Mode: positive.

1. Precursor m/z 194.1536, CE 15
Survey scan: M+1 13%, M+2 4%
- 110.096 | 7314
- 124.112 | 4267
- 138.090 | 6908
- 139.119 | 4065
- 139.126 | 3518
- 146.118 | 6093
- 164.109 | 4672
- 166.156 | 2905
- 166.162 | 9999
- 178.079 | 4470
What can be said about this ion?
Ion formula probably C12H20NO+. This scan alone may not settle the call. Retention 13 s.

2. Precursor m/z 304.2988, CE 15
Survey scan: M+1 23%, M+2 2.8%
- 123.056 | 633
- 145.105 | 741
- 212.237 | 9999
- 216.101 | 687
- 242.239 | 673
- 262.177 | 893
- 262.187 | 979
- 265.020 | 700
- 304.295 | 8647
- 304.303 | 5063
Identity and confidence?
Tentatively Benzododecinium, CCCCCCCCCCCC[N+](C)(C)Cc1ccccc1 or a related isomer (C21H38N, [M]+). Class: Benzene and substituted derivatives. Retention 22 s.
Annotated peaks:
- 212.237 C14H30N+ (C7H8 lost)
- 304.303 precursor
Ranked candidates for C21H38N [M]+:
- Benzododecinium, CCCCCCCCCCCC[N+](C)(C)Cc1ccccc1: 0.56
- something else: 0.44

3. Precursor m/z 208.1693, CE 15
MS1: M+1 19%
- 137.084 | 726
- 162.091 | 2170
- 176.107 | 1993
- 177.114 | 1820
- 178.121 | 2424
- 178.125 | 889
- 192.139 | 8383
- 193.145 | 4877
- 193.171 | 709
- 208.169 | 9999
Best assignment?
Ion formula probably C13H22NO+. This ion alone may not settle the call. Retention 24 s.
Annotated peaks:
- 192.139 C12H18NO+ (CH4 lost)
- 193.145 C12H19NO+•
- 208.169 precursor

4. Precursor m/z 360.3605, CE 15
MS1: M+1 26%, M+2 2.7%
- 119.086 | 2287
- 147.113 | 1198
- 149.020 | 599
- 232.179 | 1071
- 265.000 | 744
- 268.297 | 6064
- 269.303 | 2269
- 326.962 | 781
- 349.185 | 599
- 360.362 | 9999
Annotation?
The ion is C25H46N+. Retention 28 s.

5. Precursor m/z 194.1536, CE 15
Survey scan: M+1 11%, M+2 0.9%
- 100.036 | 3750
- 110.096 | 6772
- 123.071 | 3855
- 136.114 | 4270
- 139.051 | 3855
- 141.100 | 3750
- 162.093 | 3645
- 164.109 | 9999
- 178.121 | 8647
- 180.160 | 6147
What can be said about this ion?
Ion formula probably C12H20NO+. Much of the strong signal is not assigned to this ion. Retention 29 s.

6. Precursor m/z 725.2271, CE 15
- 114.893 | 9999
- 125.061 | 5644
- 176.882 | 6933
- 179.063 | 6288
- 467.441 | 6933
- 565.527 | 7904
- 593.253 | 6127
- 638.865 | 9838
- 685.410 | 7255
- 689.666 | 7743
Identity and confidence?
Ion formula probably C33H41O18+. Much of the strong signal is not assigned to this ion. The spectrum may be mixed. Retention 34 s.

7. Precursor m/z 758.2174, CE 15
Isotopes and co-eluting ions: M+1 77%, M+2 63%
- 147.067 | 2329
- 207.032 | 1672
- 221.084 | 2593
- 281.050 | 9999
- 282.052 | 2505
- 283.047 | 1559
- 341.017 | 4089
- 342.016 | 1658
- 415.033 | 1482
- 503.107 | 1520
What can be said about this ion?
Likely siloxane background ion. Retention 37 s.

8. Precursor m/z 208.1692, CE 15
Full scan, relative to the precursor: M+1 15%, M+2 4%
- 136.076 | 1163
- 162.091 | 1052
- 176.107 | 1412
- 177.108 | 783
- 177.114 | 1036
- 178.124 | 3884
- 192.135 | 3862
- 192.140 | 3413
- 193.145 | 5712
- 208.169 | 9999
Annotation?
Ion formula probably C13H22NO+. This ion alone may not settle the call. Retention 42 s.

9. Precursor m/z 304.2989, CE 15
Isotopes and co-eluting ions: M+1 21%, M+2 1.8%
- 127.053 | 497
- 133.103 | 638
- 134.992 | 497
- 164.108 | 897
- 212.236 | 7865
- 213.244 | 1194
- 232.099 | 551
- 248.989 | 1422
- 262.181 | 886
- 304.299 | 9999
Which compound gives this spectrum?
Tentatively Benzododecinium, CCCCCCCCCCCC[N+](C)(C)Cc1ccccc1 or a related isomer (C21H38N, [M]+). Class: Benzene and substituted derivatives. Retention 53 s.
Annotated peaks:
- 133.103 C10H13+ (C11H25N lost)
- 212.236 C14H30N+ (C7H8 lost)
- 304.299 precursor
Ranked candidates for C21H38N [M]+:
- Benzododecinium, CCCCCCCCCCCC[N+](C)(C)Cc1ccccc1: 0.56
- something else: 0.44

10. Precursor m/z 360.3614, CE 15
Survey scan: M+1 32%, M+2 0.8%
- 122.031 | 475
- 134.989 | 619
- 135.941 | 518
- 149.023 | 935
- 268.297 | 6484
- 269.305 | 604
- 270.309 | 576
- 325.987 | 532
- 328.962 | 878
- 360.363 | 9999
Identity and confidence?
Ion formula probably C25H46N+. Retention 61 s.

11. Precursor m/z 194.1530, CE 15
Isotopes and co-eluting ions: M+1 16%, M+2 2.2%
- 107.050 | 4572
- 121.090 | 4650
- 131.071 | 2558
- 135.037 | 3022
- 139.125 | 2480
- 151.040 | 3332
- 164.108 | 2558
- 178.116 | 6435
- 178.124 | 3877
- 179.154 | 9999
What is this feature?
Ion formula probably C12H20NO+. This scan alone may not settle the call. Much of the strong signal is not assigned to this ion. Retention 66 s.

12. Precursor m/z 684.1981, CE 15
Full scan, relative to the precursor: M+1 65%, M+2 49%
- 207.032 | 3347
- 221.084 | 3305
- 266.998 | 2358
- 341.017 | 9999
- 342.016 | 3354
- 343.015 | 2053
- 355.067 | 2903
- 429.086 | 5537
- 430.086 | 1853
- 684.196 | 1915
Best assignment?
Likely siloxane background ion. Retention 120 s.

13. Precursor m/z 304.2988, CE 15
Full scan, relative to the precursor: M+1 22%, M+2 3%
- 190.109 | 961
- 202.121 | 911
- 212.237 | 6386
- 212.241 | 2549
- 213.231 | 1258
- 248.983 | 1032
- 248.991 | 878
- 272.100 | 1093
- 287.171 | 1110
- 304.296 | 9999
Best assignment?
Tentatively Benzododecinium, CCCCCCCCCCCC[N+](C)(C)Cc1ccccc1 or a related isomer (C21H38N, [M]+). Retention 123 s.

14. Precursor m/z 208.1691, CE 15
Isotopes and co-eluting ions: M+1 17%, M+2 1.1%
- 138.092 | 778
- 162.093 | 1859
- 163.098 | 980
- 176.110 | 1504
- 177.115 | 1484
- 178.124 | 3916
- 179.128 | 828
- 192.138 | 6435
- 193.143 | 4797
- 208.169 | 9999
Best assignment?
Ion formula probably C13H22NO+. This ion alone may not settle the call. Retention 128 s.

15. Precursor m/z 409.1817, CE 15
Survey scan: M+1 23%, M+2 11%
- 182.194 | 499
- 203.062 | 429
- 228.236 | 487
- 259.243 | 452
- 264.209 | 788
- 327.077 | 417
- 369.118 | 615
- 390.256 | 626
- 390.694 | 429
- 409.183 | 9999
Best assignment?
No confident formula. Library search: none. Retention 132 s.

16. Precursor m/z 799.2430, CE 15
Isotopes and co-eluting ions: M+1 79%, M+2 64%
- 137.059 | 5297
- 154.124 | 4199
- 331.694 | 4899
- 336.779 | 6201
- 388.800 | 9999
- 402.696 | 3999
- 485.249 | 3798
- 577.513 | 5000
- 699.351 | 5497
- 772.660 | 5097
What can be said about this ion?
Small ions: 154.124 C9H16NO+. No confident formula. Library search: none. Retention 138 s.

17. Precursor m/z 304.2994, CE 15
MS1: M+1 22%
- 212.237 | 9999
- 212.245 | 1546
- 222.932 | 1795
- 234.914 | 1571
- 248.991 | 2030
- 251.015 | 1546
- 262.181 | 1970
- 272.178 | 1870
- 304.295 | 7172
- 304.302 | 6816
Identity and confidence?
Tentatively Benzododecinium, CCCCCCCCCCCC[N+](C)(C)Cc1ccccc1 or a related isomer (C21H38N, [M]+). Much of the strong signal is not assigned to this ion. Retention 139 s.

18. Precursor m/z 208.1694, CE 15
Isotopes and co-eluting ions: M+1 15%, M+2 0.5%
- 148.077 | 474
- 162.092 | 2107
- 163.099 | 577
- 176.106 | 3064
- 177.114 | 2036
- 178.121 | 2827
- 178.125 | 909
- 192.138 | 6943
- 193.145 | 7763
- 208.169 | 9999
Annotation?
Ion formula probably C13H22NO+. Retention 144 s.
Annotated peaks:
- 192.138 C12H18NO+ (CH4 lost)
- 193.145 C12H19NO+•
- 208.169 precursor
Ranked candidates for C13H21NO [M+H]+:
- CC(C)(C)c1ccc(O)c(C(C)(C)C)n1 (in silico): 0.13
- something else: 0.87

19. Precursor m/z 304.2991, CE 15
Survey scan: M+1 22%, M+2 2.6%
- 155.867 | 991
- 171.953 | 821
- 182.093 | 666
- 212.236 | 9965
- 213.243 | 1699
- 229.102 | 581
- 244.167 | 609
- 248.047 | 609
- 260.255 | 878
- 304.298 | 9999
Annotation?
Tentatively Benzododecinium, CCCCCCCCCCCC[N+](C)(C)Cc1ccccc1 or a related isomer (C21H38N, [M]+). Class: Benzene and substituted derivatives. Retention 172 s.
Annotated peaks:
- 212.236 C14H30N+ (C7H8 lost)
- 304.298 precursor
Ranked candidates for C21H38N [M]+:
- Benzododecinium, CCCCCCCCCCCC[N+](C)(C)Cc1ccccc1: 0.32
- something else: 0.68

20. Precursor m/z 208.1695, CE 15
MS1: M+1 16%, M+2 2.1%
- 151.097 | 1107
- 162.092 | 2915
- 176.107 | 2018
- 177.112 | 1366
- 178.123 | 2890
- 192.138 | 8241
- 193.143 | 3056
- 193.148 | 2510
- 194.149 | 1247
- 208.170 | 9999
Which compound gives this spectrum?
Ion C13H22NO+, likely [M+H]+ of C13H21NO; structure open. This scan alone may not settle the call. Retention 177 s.
Annotated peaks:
- 178.123 C11H16NO+ (C2H6 lost)
- 192.138 C12H18NO+ (CH4 lost)
- 193.148 C12H19NO+•
- 208.170 precursor

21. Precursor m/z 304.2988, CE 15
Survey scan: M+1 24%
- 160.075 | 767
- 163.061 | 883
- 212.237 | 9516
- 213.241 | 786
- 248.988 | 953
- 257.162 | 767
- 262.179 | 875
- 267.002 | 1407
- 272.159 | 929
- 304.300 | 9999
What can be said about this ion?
Tentatively Benzododecinium, CCCCCCCCCCCC[N+](C)(C)Cc1ccccc1 or a related isomer (C21H38N, [M]+). Retention 189 s.
Annotated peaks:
- 212.237 C14H30N+ (C7H8 lost)
- 304.300 precursor
Ranked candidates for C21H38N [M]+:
- Benzododecinium, CCCCCCCCCCCC[N+](C)(C)Cc1ccccc1: 0.56
- something else: 0.44

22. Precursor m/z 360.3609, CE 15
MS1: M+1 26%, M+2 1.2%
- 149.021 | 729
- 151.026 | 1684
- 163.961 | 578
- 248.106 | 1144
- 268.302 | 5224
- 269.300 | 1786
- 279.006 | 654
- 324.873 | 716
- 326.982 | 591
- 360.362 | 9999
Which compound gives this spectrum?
Tentatively Cetalkonium, CCCCCCCCCCCCCCCC[N+](C)(C)Cc1ccccc1 or a related isomer (C25H46N, [M]+). Retention 197 s.

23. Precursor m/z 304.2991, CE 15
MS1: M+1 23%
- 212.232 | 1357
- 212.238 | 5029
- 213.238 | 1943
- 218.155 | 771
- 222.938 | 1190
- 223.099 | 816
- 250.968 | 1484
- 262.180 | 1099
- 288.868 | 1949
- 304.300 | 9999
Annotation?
Ion formula probably C21H38N+. Retention 205 s.

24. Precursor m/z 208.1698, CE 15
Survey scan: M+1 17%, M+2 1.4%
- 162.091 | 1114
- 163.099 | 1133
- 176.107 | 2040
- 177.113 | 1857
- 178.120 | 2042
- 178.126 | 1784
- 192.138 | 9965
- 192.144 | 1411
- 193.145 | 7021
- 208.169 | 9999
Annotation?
Ion formula probably C13H22NO+. This scan alone may not settle the call. Retention 208 s.

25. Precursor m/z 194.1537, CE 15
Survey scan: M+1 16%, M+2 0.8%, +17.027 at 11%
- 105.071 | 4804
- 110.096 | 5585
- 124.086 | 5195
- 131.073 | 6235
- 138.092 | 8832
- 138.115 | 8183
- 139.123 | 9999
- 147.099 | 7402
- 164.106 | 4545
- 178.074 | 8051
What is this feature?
Ion formula probably C12H20NO+. Much of the strong signal is not assigned to this ion. Retention 215 s.

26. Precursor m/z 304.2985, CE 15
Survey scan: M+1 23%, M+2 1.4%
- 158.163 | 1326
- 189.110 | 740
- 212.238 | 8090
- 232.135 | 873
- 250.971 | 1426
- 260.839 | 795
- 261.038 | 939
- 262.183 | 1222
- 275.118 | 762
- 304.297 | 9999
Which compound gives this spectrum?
Tentative formulas, best first: C21H38N+, score 0.12. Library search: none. Retention 220 s.

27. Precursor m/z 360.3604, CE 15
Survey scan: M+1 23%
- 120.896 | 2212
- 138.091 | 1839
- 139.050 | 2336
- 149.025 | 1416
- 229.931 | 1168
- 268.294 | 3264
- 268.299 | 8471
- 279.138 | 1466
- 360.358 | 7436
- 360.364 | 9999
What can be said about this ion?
Ion formula probably C25H46N+. Retention 229 s.

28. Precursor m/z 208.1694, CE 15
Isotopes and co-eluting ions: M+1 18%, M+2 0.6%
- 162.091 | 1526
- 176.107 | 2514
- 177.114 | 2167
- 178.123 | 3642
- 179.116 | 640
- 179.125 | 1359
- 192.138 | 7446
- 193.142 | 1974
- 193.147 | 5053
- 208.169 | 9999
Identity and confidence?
Ion C13H22NO+, likely [M+H]+ of C13H21NO; structure open. This scan alone may not settle the call. Retention 242 s.
Annotated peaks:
- 178.123 C11H16NO+ (C2H6 lost)
- 192.138 C12H18NO+ (CH4 lost)
- 193.147 C12H19NO+•
- 208.169 precursor

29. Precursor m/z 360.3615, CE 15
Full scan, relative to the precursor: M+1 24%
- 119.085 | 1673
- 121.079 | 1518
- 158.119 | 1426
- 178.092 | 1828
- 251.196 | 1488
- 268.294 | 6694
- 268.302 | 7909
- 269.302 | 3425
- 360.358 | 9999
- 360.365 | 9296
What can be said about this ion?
Tentatively Cetalkonium, CCCCCCCCCCCCCCCC[N+](C)(C)Cc1ccccc1 or a related isomer (C25H46N, [M]+). Retention 246 s.

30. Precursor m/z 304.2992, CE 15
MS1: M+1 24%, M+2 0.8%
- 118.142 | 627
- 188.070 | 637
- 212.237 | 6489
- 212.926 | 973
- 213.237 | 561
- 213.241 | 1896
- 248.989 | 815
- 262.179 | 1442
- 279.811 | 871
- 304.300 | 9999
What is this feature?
Tentatively Benzododecinium, CCCCCCCCCCCC[N+](C)(C)Cc1ccccc1 or a related isomer (C21H38N, [M]+). Class: Benzene and substituted derivatives. Retention 253 s.
Annotated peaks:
- 212.237 C14H30N+ (C7H8 lost)
- 304.300 precursor
Ranked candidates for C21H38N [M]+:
- Benzododecinium, CCCCCCCCCCCC[N+](C)(C)Cc1ccccc1: 0.56
- something else: 0.44

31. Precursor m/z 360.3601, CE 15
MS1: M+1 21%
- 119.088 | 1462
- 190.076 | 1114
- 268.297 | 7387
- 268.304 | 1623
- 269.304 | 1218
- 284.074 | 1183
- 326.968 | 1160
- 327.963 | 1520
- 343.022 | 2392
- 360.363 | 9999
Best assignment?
The ion is C25H46N+. This scan alone may not settle the call. Much of the strong signal is not assigned to this ion. Retention 263 s.

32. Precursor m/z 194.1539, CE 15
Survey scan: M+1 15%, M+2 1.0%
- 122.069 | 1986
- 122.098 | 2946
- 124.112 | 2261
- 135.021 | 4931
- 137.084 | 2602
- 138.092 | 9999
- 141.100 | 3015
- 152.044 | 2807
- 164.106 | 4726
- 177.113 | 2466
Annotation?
Ion formula probably C12H20NO+. Retention 264 s.

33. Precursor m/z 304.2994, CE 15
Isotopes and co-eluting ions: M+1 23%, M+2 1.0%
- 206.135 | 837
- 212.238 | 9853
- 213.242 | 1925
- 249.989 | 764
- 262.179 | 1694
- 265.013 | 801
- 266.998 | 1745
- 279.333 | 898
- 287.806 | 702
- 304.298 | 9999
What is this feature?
Tentatively Benzododecinium, CCCCCCCCCCCC[N+](C)(C)Cc1ccccc1 or a related isomer (C21H38N, [M]+). Class: Benzene and substituted derivatives. Retention 269 s.
Annotated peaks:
- 212.238 C14H30N+ (C7H8 lost)
- 304.298 precursor
Ranked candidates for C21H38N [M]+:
- Benzododecinium, CCCCCCCCCCCC[N+](C)(C)Cc1ccccc1: 0.56
- something else: 0.44

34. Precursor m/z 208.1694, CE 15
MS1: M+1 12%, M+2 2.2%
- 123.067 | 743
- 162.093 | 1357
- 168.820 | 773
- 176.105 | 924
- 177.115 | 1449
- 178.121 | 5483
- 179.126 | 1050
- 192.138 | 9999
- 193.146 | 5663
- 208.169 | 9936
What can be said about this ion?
Ion C13H22NO+, likely [M+H]+ of C13H21NO; structure open. This scan alone may not settle the call. Retention 273 s.
Annotated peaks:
- 192.138 C12H18NO+ (CH4 lost)
- 193.146 C12H19NO+•
- 208.169 precursor

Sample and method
Instrument: Waters SYNAPT G2-S
